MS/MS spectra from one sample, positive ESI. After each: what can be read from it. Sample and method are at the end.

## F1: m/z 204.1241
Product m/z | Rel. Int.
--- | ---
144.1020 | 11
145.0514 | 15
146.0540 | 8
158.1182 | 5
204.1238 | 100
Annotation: The ion is C9H18NO4+. This scan alone may not settle the call. Eluted at 0.5 min.

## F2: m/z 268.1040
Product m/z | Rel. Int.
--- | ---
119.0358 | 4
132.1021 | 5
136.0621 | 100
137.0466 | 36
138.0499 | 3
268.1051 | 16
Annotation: Likely Adenosine, Nc1ncnc2c1ncn2C1OC(CO)C(O)C1O (C10H13N5O4, [M+H]+). Likely class: Purine nucleosides. (p = 0.84). Eluted at 0.5 min.
Candidates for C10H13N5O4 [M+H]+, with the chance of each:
Adenosine, Nc1ncnc2c1ncn2C1OC(CO)C(O)C1O, p=0.84
other, p=0.16
Annotated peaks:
m/z 119.0358 C5H3N4+
m/z 136.0621 C5H6N5+ protonated adenine
m/z 137.0466 C5H5N4O+
m/z 268.1051 C10H14N5O4+ precursor

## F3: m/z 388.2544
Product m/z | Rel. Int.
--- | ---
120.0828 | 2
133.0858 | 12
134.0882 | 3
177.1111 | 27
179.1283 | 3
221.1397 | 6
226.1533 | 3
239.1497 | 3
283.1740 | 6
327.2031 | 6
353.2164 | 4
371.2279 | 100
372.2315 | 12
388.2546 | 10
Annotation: Likely Octaethylene glycol, OCCOCCOCCOCCOCCOCCOCCOCCO (C16H34O9, [M+NH4]+). Likely class: Organooxygen compounds. (p = 0.88). Eluted at 3.9 min.
Candidates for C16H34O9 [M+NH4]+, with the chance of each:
Octaethylene glycol, OCCOCCOCCOCCOCCOCCOCCOCCO, p=0.88
other, p=0.12
Annotated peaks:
m/z 133.0858 C6H13O3+ from *CCOCCOCCO
m/z 177.1111 C8H17O4+ from *CCOCCOCCOCCO
m/z 283.1740 C12H27O7+ from *OCCOCCOCCOCCOCCOCCO
m/z 327.2031 C14H31O8+ from *OCCOCCOCCOCCOCCOCCOCCO
m/z 371.2279 C16H35O9+
m/z 388.2546 C16H38NO9+ precursor

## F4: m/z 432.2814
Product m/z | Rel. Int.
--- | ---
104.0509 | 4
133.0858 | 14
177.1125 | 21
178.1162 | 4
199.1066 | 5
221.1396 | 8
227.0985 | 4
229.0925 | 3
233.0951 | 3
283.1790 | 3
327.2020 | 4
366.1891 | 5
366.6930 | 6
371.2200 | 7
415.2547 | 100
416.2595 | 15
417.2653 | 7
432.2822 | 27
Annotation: Likely Nonaethylene glycol, OCCOCCOCCOCCOCCOCCOCCOCCOCCO (C18H38O10, [M+NH4]+). Likely class: Organooxygen compounds. (p = 0.83). Eluted at 4.0 min.
Candidates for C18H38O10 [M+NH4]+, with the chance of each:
Nonaethylene glycol, OCCOCCOCCOCCOCCOCCOCCOCCOCCO, p=0.83
other, p=0.17
Annotated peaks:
m/z 133.0858 C6H13O3+ from *CCOCCOCCO
m/z 177.1125 C8H17O4+ from *CCOCCOCCOCCO
m/z 221.1396 C10H21O5+ from *CCOCCOCCOCCOCCO
m/z 327.2020 C14H31O8+ from *OCCOCCOCCOCCOCCOCCOCCO
m/z 415.2547 C18H39O10+
m/z 432.2822 C18H42NO10+ precursor

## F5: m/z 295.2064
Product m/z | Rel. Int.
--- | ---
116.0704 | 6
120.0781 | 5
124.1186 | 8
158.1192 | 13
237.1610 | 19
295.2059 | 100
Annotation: No formula scored well. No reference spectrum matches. Eluted at 4.1 min.

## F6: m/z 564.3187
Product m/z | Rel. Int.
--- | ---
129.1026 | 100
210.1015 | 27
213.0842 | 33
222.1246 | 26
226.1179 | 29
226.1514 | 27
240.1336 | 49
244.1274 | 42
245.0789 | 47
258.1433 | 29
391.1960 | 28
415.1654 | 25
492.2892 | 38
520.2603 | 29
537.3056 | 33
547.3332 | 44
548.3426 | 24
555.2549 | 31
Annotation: Mass differences fit HCN to 537.3056. No formula scored well. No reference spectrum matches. Eluted at 4.3 min.

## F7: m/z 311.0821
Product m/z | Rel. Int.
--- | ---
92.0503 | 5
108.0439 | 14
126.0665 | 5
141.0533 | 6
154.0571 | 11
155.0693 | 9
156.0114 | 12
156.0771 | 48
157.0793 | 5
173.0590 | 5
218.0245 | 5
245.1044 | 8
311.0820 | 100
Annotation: Likely Sulfadimethoxine, COc1cc(NS(=O)(=O)c2ccc(N)cc2)nc(OC)n1 (C12H14N4O4S, [M+H]+). Likely class: Benzene and substituted derivatives. (p = 0.77). Eluted at 5.1 min.
Candidates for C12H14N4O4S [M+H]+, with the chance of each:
Sulfadimethoxine, COc1cc(NS(=O)(=O)c2ccc(N)cc2)nc(OC)n1, p=0.77
sulphamoprine, COc1cc(OC)nc(NS(=O)(=O)c2ccc(N)cc2)n1, p=0.09
Sulfadoxine, COc1ncnc(NS(=O)(=O)c2ccc(N)cc2)c1OC, p=0.05
other, p=0.09
Annotated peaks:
m/z 92.0503 C6H6N+ from *c1ccc(N)cc1
m/z 108.0439 C6H6NO+
m/z 126.0665 C5H8N3O+
m/z 156.0114 C6H6NO2S+ from *S(=O)(=O)c1ccc(N)cc1
m/z 156.0771 C6H10N3O2+ from *Nc1cc(OC)nc(OC)n1
m/z 218.0245 C6H8N3O4S+ from *S(=O)(=O)Nc1cc(OC)nc(OC)n1
m/z 245.1044 C12H13N4O2+
m/z 311.0820 C12H15N4O4S+ precursor

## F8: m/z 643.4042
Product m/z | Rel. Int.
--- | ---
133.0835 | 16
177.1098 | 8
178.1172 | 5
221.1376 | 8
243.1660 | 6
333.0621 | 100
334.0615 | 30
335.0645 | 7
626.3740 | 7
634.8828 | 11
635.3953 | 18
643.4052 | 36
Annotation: Tentative formulas, best first: C33H56N4NaO7+ (score 0.15, explains 82%); C35H55N4O7+ (score 0.08, explains 76%). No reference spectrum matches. Eluted at 5.1 min.

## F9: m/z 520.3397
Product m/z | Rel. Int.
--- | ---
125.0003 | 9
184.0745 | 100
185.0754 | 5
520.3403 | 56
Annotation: Likely the lipid LPC 18:2 (C26H50NO7P, [M+H]+). (p = 0.84). Eluted at 7.6 min.

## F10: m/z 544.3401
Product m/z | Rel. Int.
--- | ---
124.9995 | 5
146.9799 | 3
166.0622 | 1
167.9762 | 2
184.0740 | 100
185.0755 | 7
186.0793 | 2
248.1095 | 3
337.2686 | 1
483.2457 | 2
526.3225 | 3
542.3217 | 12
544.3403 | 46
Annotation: A weak lead: LPC 20:4, C28H50NO7P, [M+H]+. (p = 0.52). Eluted at 7.6 min.

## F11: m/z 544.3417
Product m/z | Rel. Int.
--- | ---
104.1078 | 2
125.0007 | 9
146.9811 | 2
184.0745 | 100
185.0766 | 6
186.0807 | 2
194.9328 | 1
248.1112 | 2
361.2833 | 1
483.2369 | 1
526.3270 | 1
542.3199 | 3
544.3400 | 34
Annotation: A weak lead: LPC 20:4, C28H50NO7P, [M+H]+. (p = 0.53). Eluted at 7.6 min.

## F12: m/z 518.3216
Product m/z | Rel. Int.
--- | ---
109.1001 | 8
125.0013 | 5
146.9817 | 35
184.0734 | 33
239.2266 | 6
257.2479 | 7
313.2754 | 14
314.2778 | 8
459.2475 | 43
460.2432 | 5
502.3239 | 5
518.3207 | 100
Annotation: A weak lead: LPC 16:0, C24H50NO7P, [M+Na]+. (p = 0.69). Eluted at 7.8 min.
Annotated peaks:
m/z 146.9817 C2H5NaO4P+
m/z 257.2479 C16H33O2+
m/z 313.2754 C19H37O3+
m/z 459.2475 C21H41NaO7P+
m/z 460.2432 C20H40NNaO7P+
m/z 518.3207 C24H50NNaO7P+ precursor

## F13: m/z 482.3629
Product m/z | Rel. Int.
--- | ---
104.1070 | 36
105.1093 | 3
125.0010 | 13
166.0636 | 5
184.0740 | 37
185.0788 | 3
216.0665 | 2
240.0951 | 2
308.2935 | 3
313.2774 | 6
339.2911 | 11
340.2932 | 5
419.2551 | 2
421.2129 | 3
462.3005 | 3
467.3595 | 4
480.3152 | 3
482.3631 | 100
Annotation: Likely the lipid LPC O-16:0 (C24H52NO6P, [M+H]+). (p = 0.73). Eluted at 8.1 min.
Annotated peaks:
m/z 104.1070 C5H14NO+
m/z 339.2911 C21H39O3+
m/z 482.3631 C24H53NO6P+ precursor

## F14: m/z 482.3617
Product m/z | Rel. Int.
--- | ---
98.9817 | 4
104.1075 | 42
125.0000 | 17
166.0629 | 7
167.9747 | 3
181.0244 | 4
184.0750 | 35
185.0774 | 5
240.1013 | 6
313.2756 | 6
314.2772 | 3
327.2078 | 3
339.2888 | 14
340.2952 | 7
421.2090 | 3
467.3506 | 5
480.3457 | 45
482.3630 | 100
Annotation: Likely the lipid LPC O-16:0 (C24H52NO6P, [M+H]+). Eluted at 8.2 min.

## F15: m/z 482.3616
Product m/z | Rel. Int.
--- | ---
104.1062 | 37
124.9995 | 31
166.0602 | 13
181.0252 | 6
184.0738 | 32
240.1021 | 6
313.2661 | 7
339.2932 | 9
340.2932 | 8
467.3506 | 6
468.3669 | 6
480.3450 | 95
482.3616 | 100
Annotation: Likely the lipid LPC O-16:0 (C24H52NO6P, [M+H]+). Eluted at 8.2 min.

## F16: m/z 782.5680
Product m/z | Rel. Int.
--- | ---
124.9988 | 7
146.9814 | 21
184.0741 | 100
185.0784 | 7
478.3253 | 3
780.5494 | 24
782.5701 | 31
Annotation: Tentative composition C44H81NO8P+. Likely class: Glycerophospholipids. (p = 0.70). Eluted at 9.4 min.

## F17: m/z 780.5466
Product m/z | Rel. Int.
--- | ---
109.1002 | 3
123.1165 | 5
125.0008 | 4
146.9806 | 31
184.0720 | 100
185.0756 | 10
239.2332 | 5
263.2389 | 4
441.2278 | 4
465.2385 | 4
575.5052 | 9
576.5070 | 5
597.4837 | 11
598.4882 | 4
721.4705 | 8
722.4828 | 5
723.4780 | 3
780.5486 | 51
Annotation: Tentative composition C42H80NNaO8P+. Likely class: Glycerophospholipids. (p = 0.62). Eluted at 9.6 min.
Annotated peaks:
m/z 123.1165 C9H15+
m/z 146.9806 C2H5NaO4P+
m/z 465.2385 C23H39NaO6P+
m/z 780.5486 C42H80NNaO8P+ precursor

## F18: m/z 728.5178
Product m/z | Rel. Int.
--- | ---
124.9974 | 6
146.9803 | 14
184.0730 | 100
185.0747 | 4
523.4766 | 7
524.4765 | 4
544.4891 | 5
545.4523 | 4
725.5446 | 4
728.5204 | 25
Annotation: Tentative composition C38H76NNaO8P+. Likely class: Glycerophospholipids. (p = 0.87). Eluted at 9.8 min.

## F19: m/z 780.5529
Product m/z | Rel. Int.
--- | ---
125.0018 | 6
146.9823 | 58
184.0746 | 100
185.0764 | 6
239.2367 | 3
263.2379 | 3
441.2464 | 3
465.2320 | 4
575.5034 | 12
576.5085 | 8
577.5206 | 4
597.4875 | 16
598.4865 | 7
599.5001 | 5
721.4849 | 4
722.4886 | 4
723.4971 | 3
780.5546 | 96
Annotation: Tentative composition C42H80NNaO8P+. Likely class: Glycerophospholipids. (p = 0.62). Eluted at 10.1 min.
Annotated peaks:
m/z 146.9823 C2H5NaO4P+
m/z 780.5546 C42H80NNaO8P+ precursor

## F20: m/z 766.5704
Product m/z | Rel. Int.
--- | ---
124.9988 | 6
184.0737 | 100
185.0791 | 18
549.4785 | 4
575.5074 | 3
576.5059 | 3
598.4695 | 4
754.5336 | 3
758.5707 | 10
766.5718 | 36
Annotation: The ion is C44H81NO7P+. Likely class: Glycerophospholipids. This scan alone may not settle the call. (p = 0.92). Eluted at 10.3 min.

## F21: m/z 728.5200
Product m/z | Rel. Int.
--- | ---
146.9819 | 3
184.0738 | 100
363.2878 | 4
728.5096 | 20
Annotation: C40H75NO8P+; most likely C40H74NO8P as [M+H]+. No structure assigned. (p = 0.82). Eluted at 10.4 min.
Annotated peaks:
m/z 363.2878 C23H39O3+

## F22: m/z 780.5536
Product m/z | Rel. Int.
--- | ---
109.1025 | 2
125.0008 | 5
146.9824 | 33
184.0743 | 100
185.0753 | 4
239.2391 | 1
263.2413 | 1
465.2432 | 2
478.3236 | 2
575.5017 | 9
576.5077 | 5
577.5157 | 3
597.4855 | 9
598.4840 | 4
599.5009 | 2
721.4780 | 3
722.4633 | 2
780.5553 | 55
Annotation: Tentative composition C42H80NNaO8P+. Likely class: Glycerophospholipids. (p = 0.62). Eluted at 10.6 min.
Annotated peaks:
m/z 146.9824 C2H5NaO4P+
m/z 780.5553 C42H80NNaO8P+ precursor

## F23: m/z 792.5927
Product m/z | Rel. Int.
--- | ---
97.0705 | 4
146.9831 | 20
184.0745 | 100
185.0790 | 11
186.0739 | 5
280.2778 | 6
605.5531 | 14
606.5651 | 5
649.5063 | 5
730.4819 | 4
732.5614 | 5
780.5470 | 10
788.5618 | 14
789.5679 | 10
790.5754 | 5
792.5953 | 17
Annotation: Likely the lipid PC O-38:6 (C46H82NO7P, [M+H]+). (p = 0.71). Eluted at 10.7 min.
Annotated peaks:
m/z 146.9831 C4H4O4P+
m/z 605.5531 C39H73O4+
m/z 606.5651 C42H72NO+
m/z 792.5953 C46H83NO7P+ precursor

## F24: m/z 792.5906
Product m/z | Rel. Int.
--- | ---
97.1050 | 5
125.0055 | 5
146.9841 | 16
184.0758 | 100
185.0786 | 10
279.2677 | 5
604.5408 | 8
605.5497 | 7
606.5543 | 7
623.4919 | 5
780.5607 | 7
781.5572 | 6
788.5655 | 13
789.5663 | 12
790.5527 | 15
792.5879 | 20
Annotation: Likely the lipid PC O-38:6 (C46H82NO7P, [M+H]+). (p = 0.81). Eluted at 10.7 min.
Annotated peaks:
m/z 146.9841 C4H4O4P+
m/z 279.2677 C19H35O+
m/z 605.5497 C39H73O4+
m/z 606.5543 C35H77NO4P+
m/z 792.5879 C46H83NO7P+ precursor

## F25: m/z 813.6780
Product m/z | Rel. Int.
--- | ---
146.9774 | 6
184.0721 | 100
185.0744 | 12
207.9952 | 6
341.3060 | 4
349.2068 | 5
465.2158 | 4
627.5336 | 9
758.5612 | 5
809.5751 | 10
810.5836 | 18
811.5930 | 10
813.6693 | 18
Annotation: C47H94N2O6P+; most likely C47H93N2O6P as [M+H]+. No structure assigned. Likely class: Sphingolipids. (p = 0.89). Eluted at 10.9 min.

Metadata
Organism or sample type: Homo sapiens
Acquired on: maXis
This injection: material: lung tissue; extract: ethyl acetate:methanol:water 2:2:1; clinical group: cystic fibrosis
Project: Cystic Fibrosis Human lung tissue
